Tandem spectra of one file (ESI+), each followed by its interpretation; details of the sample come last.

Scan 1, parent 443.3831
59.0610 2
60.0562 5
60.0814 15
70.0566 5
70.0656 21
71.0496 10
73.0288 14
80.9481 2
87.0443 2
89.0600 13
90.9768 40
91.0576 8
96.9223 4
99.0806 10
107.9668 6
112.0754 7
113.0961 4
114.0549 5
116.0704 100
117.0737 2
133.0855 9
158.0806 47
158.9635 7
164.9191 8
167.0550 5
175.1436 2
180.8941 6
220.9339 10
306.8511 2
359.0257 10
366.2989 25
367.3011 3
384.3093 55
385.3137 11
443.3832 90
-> Ranked ion formulas (unconfirmed): C25H51N2O4+ (68% of fragment height). If right, neutral C25H50N2O4, [M+H]+. Under C25H51N2O4+: peaks explained: 384.3093 C22H42NO4+, 366.2989 C22H40NO3+, 158.0806 C7H12NO3+, 116.0704 C5H10NO2+, 114.0549 C5H8NO2+, 112.0754 C6H10NO+, 99.0806 C6H11O+, 73.0288 C3H5O2+, 71.0496 C4H7O+, 70.0656 C4H8N+, 60.0814 C3H10N+. Elutes at 1165 s.

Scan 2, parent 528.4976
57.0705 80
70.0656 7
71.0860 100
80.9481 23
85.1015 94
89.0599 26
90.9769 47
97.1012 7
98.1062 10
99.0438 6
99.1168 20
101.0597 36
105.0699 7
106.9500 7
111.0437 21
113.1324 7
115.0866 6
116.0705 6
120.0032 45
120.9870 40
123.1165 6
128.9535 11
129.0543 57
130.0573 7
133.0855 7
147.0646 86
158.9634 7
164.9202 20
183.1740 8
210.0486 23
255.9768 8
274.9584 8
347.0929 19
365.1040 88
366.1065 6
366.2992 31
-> Ion formula probably C32H66NO4+. Elutes at 1165 s.
Annotated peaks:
  57.0705 C4H9+
  71.0860 C5H11+
  85.1015 C6H13+
  97.1012 C7H13+
  99.0438 C5H7O2+
  99.1168 C7H15+
  101.0597 C5H9O2+
  105.0699 C8H9+
  111.0437 C6H7O2+
  113.1324 C8H17+
  129.0543 C6H9O3+
  147.0646 C6H11O4+
  183.1740 C12H23O+

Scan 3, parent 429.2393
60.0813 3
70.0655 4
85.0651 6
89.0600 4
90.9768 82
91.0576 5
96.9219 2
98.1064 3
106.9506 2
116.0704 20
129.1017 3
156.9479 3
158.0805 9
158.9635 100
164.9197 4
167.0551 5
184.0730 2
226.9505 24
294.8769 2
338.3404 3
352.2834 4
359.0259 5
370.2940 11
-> By mass alone: 116.0704 C5H10NO2+, 85.0651 C5H9O+. Elutes at 1166 s.

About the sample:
Species: Mus musculus
Mass spectrometer: Q Exactive Plus
Treatment: acetamiprid
Material: cells
Strain: Neuro-2a
Title: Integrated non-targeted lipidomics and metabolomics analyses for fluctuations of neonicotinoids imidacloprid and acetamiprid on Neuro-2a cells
